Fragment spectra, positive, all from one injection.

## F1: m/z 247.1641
mz 124.0881 abund 100 (C6H10N3+) / mz 148.0889 abund 31 / mz 107.0628 abund 11 / mz 165.1147 abund 8 / mz 83.0642 abund 4 / mz 66.0356 abund 3 / mz 149.0926 abund 3 / mz 125.0900 abund 3 / mz 189.1130 abund 2
What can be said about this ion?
Best ion formula, uncertain: C12H19N6+. Retention time: 9.3 min.

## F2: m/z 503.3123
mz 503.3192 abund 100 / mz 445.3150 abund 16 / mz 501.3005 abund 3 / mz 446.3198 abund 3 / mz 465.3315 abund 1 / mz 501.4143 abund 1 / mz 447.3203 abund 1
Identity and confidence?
Best ion formula, uncertain: C24H48NaO9+. Retention time: 6.6 min.
Possible structures for C24H48O9 [M+Na]+ (probability): CCCCCCCCCCOCCOCCOCCOCCOCCOCCOCC(=O)O, p=0.43; not listed, p=0.57

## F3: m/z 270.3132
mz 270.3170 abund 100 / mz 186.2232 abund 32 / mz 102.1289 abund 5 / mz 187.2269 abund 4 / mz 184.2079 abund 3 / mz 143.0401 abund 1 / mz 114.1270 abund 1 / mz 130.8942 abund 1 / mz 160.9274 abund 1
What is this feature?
Composition C18H40N+; not identified further. Retention time: 6.1 min.

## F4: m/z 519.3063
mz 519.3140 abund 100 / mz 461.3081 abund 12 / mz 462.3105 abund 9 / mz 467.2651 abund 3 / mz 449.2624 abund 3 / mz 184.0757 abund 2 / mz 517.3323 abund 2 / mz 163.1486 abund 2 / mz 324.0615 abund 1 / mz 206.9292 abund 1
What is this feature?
[M+Na]+ of C24H48O10; best candidate, uncertain: CCCCCCCCOCCOCCOCCOCCOCCOCCOCCOCC(=O)O. Retention time: 5.9 min.

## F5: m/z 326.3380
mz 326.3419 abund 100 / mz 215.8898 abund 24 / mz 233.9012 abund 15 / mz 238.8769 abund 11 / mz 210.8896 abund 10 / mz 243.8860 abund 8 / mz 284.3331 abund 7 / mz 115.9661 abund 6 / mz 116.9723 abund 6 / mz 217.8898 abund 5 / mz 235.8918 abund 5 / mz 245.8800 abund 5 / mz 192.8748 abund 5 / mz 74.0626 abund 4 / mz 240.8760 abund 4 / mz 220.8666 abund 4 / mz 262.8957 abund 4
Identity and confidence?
Best ion formula, uncertain: C21H44NO+. This scan alone may not settle the call. Retention time: 9.6 min.

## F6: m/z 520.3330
mz 184.0751 abund 100 (C12H10NO+) / mz 104.1082 abund 33 (C5H14NO+) / mz 481.3271 abund 15 (C24H50O7P+ loss of C2HN) / mz 125.0009 abund 14 (C2H6O4P+) / mz 185.0764 abund 10 / mz 502.3305 abund 5 (C26H49NO6P+ loss of H2O) / mz 188.9187 abund 5 / mz 337.2773 abund 5 / mz 86.0988 abund 5 / mz 258.1075 abund 4 (C8H21NO6P+) / mz 482.3321 abund 4 / mz 222.9582 abund 3 / mz 196.9807 abund 3
Which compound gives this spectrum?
C26H51NO7P+; most likely C26H50NO7P as [M+H]+. No structure assigned. Likely class: Glycerophospholipids. Retention time: 6.3 min.

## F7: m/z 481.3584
mz 481.3647 abund 100 (precursor) / mz 163.1491 abund 16 (C12H19+) / mz 441.3737 abund 15 (C30H49O2+ loss of HNaO) / mz 203.1801 abund 12 (C15H23+) / mz 161.1343 abund 11 / mz 215.1806 abund 11 (C16H23+) / mz 423.3661 abund 11 / mz 135.1179 abund 10 (C10H15+) / mz 229.1967 abund 10 (C17H25+) / mz 247.2071 abund 10 (C17H27O+) / mz 175.1486 abund 9 (C13H19+) / mz 177.1645 abund 9 (C13H21+) / mz 233.1916 abund 8 (C16H25O+) / mz 189.1650 abund 7 (C14H21+) / mz 221.1904 abund 7 (C15H25O+) / mz 147.1177 abund 7 (C11H15+) / mz 149.1341 abund 7 / mz 201.1684 abund 6 / mz 121.1021 abund 6 (C9H13+) / mz 219.1761 abund 6 / mz 109.1025 abund 5 (C8H13+) / mz 145.1026 abund 5 / mz 133.1041 abund 5 / mz 95.0866 abund 5 (C7H11+) / mz 187.1470 abund 4 (C14H19+) / mz 257.2256 abund 4 / mz 119.0864 abund 4 (C9H11+) / mz 271.2449 abund 4 / mz 383.3346 abund 4 / mz 424.3676 abund 4 / mz 139.1125 abund 4 (C9H15O+) / mz 193.1584 abund 3 (C13H21O+) / mz 283.2408 abund 3 / mz 178.1680 abund 3 / mz 217.1968 abund 3 / mz 275.2333 abund 3
Annotation?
C30H50NaO3+; most likely C30H50O3 as [M+Na]+. No structure assigned. Retention time: 7.3 min.

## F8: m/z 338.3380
mz 97.1027 abund 100 / mz 83.0865 abund 73 (C6H11+) / mz 135.1179 abund 65 (C10H15+) / mz 95.0876 abund 64 / mz 121.1028 abund 63 / mz 107.0865 abund 51 (C8H11+) / mz 149.1347 abund 50 / mz 111.0818 abund 47 (C7H11O+) / mz 114.0933 abund 41 / mz 93.0713 abund 41 (C7H9+) / mz 69.0713 abund 38 (C5H9+) / mz 97.0655 abund 36 (C6H9O+) / mz 303.3044 abund 32 (C22H39+ loss of H2O + NH3) / mz 139.1134 abund 32 / mz 100.0775 abund 32 / mz 111.1178 abund 29 (C8H15+) / mz 109.1024 abund 28 (C8H13+) / mz 125.0978 abund 26 / mz 153.1284 abund 24 (C10H17O+) / mz 163.1504 abund 24 / mz 170.1557 abund 21 / mz 296.3311 abund 21 (C20H42N+ loss of C2H2O) / mz 86.0616 abund 19 / mz 81.0715 abund 19 / mz 128.1083 abund 19 / mz 79.0577 abund 19 / mz 142.1233 abund 18 (C8H16NO+) / mz 321.3180 abund 17 / mz 167.1440 abund 17 (C11H19O+) / mz 123.1175 abund 15 (C9H15+) / mz 184.1717 abund 13 / mz 151.1487 abund 12 (C11H19+) / mz 72.0823 abund 12 (C4H10N+) / mz 100.1128 abund 10 (C6H14N+) / mz 67.0574 abund 10 / mz 84.0922 abund 10
What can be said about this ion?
Composition C22H44NO+; not identified further. Likely class: Fatty Acyls. Retention time: 10.3 min.

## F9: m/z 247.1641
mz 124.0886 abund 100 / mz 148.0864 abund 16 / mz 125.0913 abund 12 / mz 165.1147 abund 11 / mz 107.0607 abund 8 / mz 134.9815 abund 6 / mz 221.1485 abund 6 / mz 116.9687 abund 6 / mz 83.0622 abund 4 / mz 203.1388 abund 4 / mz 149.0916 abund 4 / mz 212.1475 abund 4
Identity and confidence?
Best ion formula, uncertain: C12H19N6+. Some main peaks are unassigned, so the spectrum may be mixed. Retention time: 7.8 min.

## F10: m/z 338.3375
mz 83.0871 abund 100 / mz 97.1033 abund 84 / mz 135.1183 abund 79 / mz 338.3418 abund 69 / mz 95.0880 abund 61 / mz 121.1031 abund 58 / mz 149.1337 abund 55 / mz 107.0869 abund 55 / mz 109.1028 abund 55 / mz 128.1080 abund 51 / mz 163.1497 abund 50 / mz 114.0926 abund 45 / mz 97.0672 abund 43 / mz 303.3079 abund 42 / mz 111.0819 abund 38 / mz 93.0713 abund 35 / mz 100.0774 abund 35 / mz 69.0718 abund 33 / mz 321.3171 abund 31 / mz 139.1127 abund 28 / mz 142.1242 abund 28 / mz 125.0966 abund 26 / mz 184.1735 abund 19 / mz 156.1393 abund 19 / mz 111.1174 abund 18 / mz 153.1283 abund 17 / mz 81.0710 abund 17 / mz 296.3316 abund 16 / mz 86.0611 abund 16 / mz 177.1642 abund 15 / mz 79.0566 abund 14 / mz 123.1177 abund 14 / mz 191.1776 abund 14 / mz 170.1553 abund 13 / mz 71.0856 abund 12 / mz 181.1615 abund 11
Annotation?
Best ion formula, uncertain: C22H44NO+. Retention time: 9.2 min.

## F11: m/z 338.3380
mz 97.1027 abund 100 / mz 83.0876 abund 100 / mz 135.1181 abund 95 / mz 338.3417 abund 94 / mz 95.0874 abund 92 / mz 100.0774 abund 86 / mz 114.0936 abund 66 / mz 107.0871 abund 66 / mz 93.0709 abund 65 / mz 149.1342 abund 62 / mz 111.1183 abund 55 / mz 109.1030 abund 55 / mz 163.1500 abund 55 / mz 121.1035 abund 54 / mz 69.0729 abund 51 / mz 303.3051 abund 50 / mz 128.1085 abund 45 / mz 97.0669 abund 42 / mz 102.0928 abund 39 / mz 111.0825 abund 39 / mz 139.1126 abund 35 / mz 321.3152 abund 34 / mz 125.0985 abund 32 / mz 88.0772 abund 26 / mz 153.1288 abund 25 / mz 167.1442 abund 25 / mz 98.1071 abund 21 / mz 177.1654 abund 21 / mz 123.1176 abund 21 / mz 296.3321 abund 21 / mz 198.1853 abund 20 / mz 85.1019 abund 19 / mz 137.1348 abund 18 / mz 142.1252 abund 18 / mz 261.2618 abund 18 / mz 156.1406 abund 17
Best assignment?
Composition C22H44NO+; not identified further. Some main peaks are unassigned, so the spectrum may be mixed. Retention time: 9.8 min.

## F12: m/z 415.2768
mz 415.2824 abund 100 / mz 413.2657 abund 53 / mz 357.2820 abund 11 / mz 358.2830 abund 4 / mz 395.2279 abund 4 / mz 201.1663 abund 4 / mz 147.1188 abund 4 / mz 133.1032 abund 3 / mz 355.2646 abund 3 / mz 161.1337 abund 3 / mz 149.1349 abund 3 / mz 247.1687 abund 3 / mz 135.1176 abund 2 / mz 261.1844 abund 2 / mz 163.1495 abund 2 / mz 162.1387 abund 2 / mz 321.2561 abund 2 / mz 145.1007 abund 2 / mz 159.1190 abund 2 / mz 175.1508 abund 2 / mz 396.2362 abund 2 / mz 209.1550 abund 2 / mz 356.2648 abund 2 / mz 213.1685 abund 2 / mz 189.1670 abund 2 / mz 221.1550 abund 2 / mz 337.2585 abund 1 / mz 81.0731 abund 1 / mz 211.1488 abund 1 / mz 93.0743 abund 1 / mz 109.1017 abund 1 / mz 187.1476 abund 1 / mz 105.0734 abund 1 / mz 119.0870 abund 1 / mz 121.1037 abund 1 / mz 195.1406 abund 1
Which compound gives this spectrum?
Composition C24H40NaO4+; not identified further. Retention time: 6.0 min.

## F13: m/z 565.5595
mz 310.3142 abund 100 / mz 282.2810 abund 88 (C18H36NO+) / mz 299.3068 abund 27 (C18H39N2O+) / mz 327.3376 abund 23 (C20H43N2O+) / mz 281.2963 abund 20 (C18H37N2+) / mz 283.2831 abund 18 / mz 309.3287 abund 14 / mz 311.3159 abund 13 / mz 284.8161 abund 9 / mz 563.3702 abund 7 / mz 184.8917 abund 6 / mz 162.9063 abund 5 / mz 221.1149 abund 5 / mz 242.8447 abund 5 / mz 565.5647 abund 5 (precursor) / mz 300.3131 abund 5 / mz 197.0803 abund 5
Which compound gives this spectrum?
Composition C36H73N2O2+; not identified further. Likely class: Fatty Acyls. Retention time: 9.7 min.

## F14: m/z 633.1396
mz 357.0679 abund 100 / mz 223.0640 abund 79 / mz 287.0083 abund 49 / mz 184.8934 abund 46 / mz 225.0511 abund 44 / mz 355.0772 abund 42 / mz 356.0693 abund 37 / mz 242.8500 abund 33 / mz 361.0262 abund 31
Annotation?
Best ion formula, uncertain: C27H30NaO16+. This scan alone may not settle the call. Retention time: 9.0 min.
Possible structures for C27H30O16 [M+Na]+ (probability): RUTIN, CC1OC(OCC2OC(Oc3c(-c4ccc(O)c(O)c4)oc4cc(O)cc(O)c4c3=O)C(O)C(O)C2O)C(O)C(O)C1O, p=0.16; not listed, p=0.84

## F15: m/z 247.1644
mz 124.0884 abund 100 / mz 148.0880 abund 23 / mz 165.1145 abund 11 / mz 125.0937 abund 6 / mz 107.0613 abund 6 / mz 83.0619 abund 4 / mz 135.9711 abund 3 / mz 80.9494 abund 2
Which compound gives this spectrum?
Best ion formula, uncertain: C12H19N6+. Retention time: 9.9 min.

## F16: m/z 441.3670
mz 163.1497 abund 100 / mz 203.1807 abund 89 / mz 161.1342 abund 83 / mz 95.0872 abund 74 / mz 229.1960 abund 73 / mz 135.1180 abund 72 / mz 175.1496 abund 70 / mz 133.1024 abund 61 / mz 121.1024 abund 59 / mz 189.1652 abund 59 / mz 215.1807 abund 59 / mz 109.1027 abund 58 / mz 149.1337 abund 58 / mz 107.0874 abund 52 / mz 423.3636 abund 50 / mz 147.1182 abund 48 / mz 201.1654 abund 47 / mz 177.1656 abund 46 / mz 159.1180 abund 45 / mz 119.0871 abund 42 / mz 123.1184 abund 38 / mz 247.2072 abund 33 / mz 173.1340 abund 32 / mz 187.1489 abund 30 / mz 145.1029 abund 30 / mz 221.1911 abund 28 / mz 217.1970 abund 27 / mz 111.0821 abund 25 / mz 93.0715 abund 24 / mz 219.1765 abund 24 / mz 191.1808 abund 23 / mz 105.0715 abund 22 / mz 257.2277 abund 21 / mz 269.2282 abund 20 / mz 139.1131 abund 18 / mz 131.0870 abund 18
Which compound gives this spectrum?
[M+H]+ of C30H48O2, probably Soyaspongenol C, CC1(C)C=CC2(C)CCC3(C)C(=CCC4C5(C)CCC(O)C(C)(CO)C5CCC43C)C2C1. Retention time: 7.3 min.

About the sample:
Organism or sample type: Mus musculus
MS platform: maXis
Genotype: TH-Cre
Material: feces
Treatment: activating DREADD virus with C21
Time: day 5 of C21
